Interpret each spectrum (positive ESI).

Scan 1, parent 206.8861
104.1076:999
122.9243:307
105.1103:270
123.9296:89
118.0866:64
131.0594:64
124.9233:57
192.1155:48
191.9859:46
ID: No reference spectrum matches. No formula scored well. tR 0.3 min.

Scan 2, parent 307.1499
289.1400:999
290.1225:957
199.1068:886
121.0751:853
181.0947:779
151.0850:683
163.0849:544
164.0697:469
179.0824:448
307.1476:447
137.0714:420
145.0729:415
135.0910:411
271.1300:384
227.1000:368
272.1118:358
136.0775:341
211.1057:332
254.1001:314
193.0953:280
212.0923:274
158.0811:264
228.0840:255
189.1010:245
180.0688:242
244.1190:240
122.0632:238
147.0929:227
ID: Ion formula probably C12H23N2O7+. Another ion of the same compound would help confirm this. (p = 0.89). tR 0.3 min.
Peak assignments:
307.1476 precursor
290.1225 C12H20NO7+ (NH3 lost)
289.1400 C12H21N2O6+ (H2O lost)
272.1118 C12H18NO6+ (H2O + NH3 lost)
271.1300 C12H19N2O5+ (2 H2O lost)
244.1190 C11H18NO5+ (CH5NO2 lost)
212.0923 C10H14NO4+ (C2H9NO3 lost)
199.1068 C9H15N2O3+ (C3H8O4 lost)
189.1010 C11H13N2O+ (CH10O6 lost)
179.0824 C9H11N2O2+ (C3H12O5 lost)
164.0697 C9H10NO2+ (C3H13NO5 lost)
158.0811 C7H12NO3+ (C5H11NO4 lost)
137.0714 C7H9N2O+ (C5H14O6 lost)
121.0751 C7H9N2+ (C5H14O7 lost)

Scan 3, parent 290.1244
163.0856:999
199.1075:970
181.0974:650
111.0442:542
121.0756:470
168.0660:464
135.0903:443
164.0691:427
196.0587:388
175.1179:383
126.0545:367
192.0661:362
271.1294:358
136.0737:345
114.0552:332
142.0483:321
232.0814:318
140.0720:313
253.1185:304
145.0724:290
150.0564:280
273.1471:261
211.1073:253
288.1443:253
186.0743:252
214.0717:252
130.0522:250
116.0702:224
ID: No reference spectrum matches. Candidate ion formulas, none certain: C13H16N5O3+ 0.44. Small ions: 121.0756 C7H9N2+, 116.0702 C5H10NO2+, 114.0552 C5H8NO2+. tR 0.4 min.

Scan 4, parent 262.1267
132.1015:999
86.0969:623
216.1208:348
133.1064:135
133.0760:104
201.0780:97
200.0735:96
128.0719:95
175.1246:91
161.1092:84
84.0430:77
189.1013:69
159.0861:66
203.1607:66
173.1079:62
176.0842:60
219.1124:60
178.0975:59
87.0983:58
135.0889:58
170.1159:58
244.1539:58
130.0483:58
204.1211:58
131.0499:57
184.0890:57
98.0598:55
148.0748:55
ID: Ion formula probably C11H20NO6+. A better scan would help confirm this. (p = 0.67). tR 0.5 min.
Peak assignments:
148.0748 C9H10NO+ (C2H10O5 lost)
132.1015 C6H14NO2+ (C5H6O4 lost)
131.0499 C9H7O+ (C2H13NO5 lost)
98.0598 C5H8NO+ (C6H12O5 lost)
86.0969 C5H12N+ (C6H8O6 lost)

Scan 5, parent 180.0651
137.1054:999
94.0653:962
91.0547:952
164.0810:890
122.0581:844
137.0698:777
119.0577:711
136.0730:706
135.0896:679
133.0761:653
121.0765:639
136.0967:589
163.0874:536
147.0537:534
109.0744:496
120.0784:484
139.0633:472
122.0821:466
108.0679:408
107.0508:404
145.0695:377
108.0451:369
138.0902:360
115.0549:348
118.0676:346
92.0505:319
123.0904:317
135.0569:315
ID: Likely formula C9H9NO3 ([M+H]+, ion C9H10NO3+). Some main peaks are unassigned, so the spectrum may be mixed. tR 0.6 min.

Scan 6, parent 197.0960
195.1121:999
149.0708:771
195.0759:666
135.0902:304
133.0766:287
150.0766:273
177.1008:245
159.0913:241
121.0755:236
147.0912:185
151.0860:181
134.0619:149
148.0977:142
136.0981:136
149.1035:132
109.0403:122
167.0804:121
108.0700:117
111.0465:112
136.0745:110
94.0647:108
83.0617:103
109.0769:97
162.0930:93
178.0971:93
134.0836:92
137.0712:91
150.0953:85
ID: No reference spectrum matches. No formula scored well. Small ions: 121.0755 C7H9N2+. tR 0.7 min.

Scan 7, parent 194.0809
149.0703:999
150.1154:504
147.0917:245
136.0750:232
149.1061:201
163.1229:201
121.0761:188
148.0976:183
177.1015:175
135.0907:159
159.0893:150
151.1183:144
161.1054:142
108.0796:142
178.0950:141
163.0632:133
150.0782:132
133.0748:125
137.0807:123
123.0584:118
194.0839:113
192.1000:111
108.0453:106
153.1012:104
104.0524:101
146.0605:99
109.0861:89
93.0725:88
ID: Ion formula probably C10H12NO3+. Some main peaks are unassigned, so the spectrum may be mixed. tR 0.7 min.

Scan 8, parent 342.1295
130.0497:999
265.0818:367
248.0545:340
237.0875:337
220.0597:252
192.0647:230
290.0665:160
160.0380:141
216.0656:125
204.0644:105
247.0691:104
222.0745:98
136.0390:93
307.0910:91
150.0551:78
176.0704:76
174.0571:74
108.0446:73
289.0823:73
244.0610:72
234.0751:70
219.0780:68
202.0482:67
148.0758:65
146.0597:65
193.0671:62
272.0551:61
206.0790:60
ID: Likely formula C14H16N2O7 ([M+NH4]+, ion C14H20N3O7+). (p = 0.87). tR 0.8 min.
Peak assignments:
307.0910 C14H15N2O6+ (H2O + NH3 lost)
289.0823 C14H13N2O5+ (2 H2O + NH3 lost)
265.0818 C12H13N2O5+ (C2H7NO2 lost)
248.0545 C12H10NO5+ (C2H10N2O2 lost)
247.0691 C9H13NO7+•
244.0610 C13H10NO4+ (CH10N2O3 lost)
237.0875 C11H13N2O4+ (C3H7NO3 lost)
234.0751 C12H12NO4+ (C2H8N2O3 lost)
222.0745 C11H12NO4+ (C3H8N2O3 lost)
220.0597 C11H10NO4+ (C3H10N2O3 lost)
216.0656 C12H10NO3+ (C2H10N2O4 lost)
204.0644 C11H10NO3+ (C3H10N2O4 lost)
202.0482 C11H8NO3+ (C3H12N2O4 lost)
192.0647 C10H10NO3+ (C4H10N2O4 lost)
176.0704 C10H10NO2+ (C4H10N2O5 lost)
160.0380 C9H6NO2+ (C5H14N2O5 lost)
150.0551 C8H8NO2+ (C6H12N2O5 lost)
148.0758 C9H10NO+ (C5H10N2O6 lost)
146.0597 C9H8NO+ (C5H12N2O6 lost)
136.0390 C7H6NO2+
130.0497 C5H8NO3+
108.0446 C6H6NO+

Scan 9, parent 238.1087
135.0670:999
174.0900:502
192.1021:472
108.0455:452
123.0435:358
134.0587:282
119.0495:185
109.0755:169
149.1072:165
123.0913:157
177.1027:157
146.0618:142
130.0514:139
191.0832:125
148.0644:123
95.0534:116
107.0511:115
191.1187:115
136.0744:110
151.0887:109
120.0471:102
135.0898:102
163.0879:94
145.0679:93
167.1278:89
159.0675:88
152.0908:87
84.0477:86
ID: Ion formula probably C12H16NO4+. (p = 0.54). tR 0.8 min.
Peak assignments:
192.1021 C11H14NO2+ (CH2O2 lost)
174.0900 C11H12NO+ (CH2O2 + H2O lost)
136.0744 C8H10NO+ (C4H6O3 lost)
135.0670 C8H9NO+•
134.0587 C8H8NO+ (C4H8O3 lost)
123.0435 C7H7O2+ (C5H9NO2 lost)
119.0495 C8H7O+ (C4H9NO3 lost)
108.0455 C6H6NO+ (C6H10O3 lost)

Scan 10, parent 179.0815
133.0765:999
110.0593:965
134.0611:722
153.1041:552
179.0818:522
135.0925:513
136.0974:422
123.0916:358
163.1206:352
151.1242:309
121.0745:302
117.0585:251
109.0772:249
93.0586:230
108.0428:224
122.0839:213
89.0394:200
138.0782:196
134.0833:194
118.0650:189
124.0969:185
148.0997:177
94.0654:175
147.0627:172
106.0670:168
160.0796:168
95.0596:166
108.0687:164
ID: The ion is C9H11N2O2+. tR 0.9 min.

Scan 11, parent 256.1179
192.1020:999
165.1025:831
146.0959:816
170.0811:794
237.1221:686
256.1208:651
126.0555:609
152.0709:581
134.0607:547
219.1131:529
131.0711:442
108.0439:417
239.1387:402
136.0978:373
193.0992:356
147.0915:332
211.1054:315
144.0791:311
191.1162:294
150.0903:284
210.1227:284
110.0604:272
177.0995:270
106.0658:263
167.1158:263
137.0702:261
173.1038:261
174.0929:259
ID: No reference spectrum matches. No formula scored well. Mass differences fit CH2O2 + H2O to 192.1020, C6H10O4 to 110.0604. Small ions: 146.0959 C10H12N+, 126.0555 C6H8NO2+, 106.0658 C7H8N+. tR 1.0 min.

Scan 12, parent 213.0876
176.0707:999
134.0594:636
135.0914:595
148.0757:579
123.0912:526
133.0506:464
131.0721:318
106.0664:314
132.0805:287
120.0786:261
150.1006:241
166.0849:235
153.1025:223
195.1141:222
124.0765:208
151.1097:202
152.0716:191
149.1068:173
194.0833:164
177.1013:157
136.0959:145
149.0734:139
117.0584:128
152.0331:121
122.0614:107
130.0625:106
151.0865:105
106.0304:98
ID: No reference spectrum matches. No formula scored well. Small ions: 152.0716 C8H10NO2+, 149.1068 C9H13N2+, 124.0765 C7H10NO+, 123.0912 C7H11N2+. tR 1.1 min.

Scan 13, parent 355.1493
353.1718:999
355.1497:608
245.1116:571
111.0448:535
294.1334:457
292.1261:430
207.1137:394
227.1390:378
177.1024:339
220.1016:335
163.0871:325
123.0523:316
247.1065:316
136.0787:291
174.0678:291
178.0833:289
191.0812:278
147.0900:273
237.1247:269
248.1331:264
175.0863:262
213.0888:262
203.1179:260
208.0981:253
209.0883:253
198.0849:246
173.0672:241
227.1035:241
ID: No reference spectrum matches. No formula scored well. Mass differences fit C6H12O6 to 175.0863. Small ions: 111.0448 C6H7O2+. tR 1.5 min.

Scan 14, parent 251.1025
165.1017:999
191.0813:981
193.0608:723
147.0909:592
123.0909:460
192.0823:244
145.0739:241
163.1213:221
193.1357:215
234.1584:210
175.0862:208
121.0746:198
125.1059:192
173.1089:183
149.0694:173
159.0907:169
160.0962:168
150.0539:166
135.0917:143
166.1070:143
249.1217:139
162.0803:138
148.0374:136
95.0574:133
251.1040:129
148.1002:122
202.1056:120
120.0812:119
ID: Likely formula C12H14N2O4 ([M+H]+, ion C12H15N2O4+). (p = 0.81). tR 1.9 min.
Peak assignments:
251.1040 precursor
193.0608 C9H9N2O3+ (C3H6O lost)
191.0813 C10H11N2O2+ (C2H4O2 lost)
175.0862 C10H11N2O+ (C2H4O3 lost)
165.1017 C9H13N2O+ (C3H2O3 lost)
159.0907 C10H11N2+ (C2H4O4 lost)
150.0539 C8H8NO2+ (C4H7NO2 lost)
148.1002 C9H12N2+•
123.0909 C7H11N2+ (C5H4O4 lost)
120.0812 C8H10N+ (C4H5NO4 lost)

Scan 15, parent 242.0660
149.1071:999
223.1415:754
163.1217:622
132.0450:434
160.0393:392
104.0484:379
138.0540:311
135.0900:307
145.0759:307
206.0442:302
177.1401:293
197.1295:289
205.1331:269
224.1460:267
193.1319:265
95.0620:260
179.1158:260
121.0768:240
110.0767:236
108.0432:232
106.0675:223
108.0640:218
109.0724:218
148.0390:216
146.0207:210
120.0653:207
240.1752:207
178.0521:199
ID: Ion formula probably C10H12NO6+. Some main peaks are unassigned, so the spectrum may be mixed. tR 2.0 min.

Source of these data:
Sample origin: Solanum tuberosum
Instrument: maXis Impact
Method: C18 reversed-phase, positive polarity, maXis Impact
Flesh color: White
Material: potato tuber
Strain: Russet Burbank
Treatment: Chips
Study: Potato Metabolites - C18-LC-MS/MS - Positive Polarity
Tags: Potato metabolites
